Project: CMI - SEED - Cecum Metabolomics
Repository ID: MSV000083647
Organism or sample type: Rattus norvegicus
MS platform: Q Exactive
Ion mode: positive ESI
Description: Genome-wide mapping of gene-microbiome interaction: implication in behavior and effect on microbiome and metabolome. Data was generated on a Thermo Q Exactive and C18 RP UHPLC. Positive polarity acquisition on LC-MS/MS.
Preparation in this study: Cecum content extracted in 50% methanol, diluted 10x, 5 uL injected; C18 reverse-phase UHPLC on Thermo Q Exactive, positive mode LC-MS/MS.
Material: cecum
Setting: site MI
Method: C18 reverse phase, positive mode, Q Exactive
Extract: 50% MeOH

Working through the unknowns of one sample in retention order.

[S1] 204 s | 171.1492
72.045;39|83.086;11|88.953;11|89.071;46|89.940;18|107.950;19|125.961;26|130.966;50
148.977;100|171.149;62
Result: Fragment formulas: 89.071 C3H9N2O+, 83.086 C6H11+, 72.045 C3H6NO+. Ion formula probably C9H19N2O+. Some main peaks are unassigned, so the spectrum may be mixed.

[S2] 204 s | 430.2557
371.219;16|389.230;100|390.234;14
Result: Ion formula probably C23H37NNaO5+. Another ion of the same compound would help confirm this.

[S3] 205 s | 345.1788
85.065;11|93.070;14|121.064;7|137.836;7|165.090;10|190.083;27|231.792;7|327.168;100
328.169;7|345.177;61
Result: Ion formula probably C17H26N2NaO4+. A better scan would help confirm this.
